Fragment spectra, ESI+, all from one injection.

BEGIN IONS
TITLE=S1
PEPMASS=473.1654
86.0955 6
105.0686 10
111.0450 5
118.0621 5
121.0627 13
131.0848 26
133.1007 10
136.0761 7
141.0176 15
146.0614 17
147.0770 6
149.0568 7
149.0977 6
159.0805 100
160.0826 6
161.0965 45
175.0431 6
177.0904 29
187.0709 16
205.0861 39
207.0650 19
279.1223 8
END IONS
Main product ions: 161.0965 C11H13O+, 159.0805 C11H11O+. Best ion formula, uncertain: C21H29O12+. Estimated probability 0.80. Eluted at 3.5 min.

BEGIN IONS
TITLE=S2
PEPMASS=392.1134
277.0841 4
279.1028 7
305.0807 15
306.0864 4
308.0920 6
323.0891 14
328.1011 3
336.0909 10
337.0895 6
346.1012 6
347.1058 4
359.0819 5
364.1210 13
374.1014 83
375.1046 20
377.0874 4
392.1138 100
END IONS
Fragment formulas: 374.1014 C22H16NO5+, 323.0891 C19H15O5+, 308.0920 C18H14NO4+, 305.0807 C19H13O4+, 277.0841 C18H13O3+. Best ion formula, uncertain: C22H18NO6+. Estimated probability 0.76. Eluted at 5.6 min.

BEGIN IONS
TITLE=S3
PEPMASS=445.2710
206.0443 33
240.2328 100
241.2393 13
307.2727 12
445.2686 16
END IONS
Best ion formula, uncertain: C20H42N2NaO5S+. Eluted at 5.7 min.

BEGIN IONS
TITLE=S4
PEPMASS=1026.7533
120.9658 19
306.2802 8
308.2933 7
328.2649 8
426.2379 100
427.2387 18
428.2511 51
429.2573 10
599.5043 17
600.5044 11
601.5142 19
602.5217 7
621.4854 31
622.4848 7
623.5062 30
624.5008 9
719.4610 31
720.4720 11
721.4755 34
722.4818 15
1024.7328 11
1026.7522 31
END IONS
C59H106NNaO9P+; most likely C59H106NO9P as [M+Na]+. No structure assigned. Estimated probability 0.80. Eluted at 9.2 min.
Candidates for C59H106NO9P [M+Na]+, with the chance of each: CCCCCC=CCC=CCCCCCCCC(=O)NCCOP(=O)(O)OCC(COC(=O)CCCCCCCC=CCC=CCCCCC)OC(=O)CCCCCCCC=CCCCCCCCC: 26% | something else: 74%

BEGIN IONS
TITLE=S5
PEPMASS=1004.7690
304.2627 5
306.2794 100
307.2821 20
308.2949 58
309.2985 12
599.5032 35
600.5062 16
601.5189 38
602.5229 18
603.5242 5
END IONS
C59H107NO9P+; most likely C59H106NO9P as [M+H]+. No structure assigned. Estimated probability 0.94. Eluted at 9.3 min.
Candidates for C59H106NO9P [M+H]+, with the chance of each: CCCCCC=CCC=CCCCCCCCC(=O)NCCOP(=O)(O)OCC(COC(=O)CCCCCCCC=CCCCCCCCC)OC(=O)CCCCCCCC=CCC=CCCCCC: 30% | something else: 70%

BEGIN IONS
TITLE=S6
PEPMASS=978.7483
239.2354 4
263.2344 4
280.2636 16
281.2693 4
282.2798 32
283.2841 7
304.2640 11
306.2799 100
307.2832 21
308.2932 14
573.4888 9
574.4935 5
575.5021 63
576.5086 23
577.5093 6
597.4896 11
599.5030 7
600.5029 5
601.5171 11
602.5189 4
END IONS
C57H105NO9P+; most likely C57H104NO9P as [M+H]+. No structure assigned. Eluted at 9.4 min.

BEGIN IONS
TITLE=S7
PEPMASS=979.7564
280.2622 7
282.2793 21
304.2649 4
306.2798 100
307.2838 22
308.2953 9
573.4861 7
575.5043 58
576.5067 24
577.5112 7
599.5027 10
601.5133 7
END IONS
Best ion formula, uncertain: C57H105NO9P+. What was isolated is the M+1 isotope of that ion. Eluted at 9.8 min.

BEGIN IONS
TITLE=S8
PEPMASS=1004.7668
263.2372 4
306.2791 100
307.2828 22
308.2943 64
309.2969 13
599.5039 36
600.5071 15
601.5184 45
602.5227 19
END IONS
Assigned ions: 601.5184 C39H69O4+, 308.2943 C20H38NO+, 306.2791 C20H36NO+. C59H107NO9P+; most likely C59H106NO9P as [M+H]+. No structure assigned. Estimated probability 0.94. Eluted at 9.8 min.
Candidates for C59H106NO9P [M+H]+, with the chance of each: CCCCCC=CCC=CCCCCCCCC(=O)NCCOP(=O)(O)OCC(COC(=O)CCCCCCCC=CCCCCCCCC)OC(=O)CCCCCCCC=CCC=CCCCCC: 30% | something else: 70%

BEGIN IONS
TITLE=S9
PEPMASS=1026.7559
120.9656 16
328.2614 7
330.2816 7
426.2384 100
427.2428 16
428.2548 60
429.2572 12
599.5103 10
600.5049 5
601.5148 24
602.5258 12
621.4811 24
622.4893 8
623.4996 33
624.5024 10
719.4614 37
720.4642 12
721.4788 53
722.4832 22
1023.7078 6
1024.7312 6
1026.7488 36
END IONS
C59H106NNaO9P+; most likely C59H106NO9P as [M+Na]+. No structure assigned. Estimated probability 0.80. Eluted at 10.4 min.
Candidates for C59H106NO9P [M+Na]+, with the chance of each: CCCCCC=CCC=CCCCCCCCC(=O)NCCOP(=O)(O)OCC(COC(=O)CCCCCCCC=CCC=CCCCCC)OC(=O)CCCCCCCC=CCCCCCCCC: 26% | something else: 74%

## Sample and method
Source given for the study: food metagenome
Acquired on: maXis
Method: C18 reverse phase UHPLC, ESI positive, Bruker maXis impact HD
Setting: solid material, frozen
Food category: food_source_plant
Extract: ethanol-water (19:1)
Material: Persimmon_raw
Data set: GFOP - Food - Beverage - Data set 1
MassIVE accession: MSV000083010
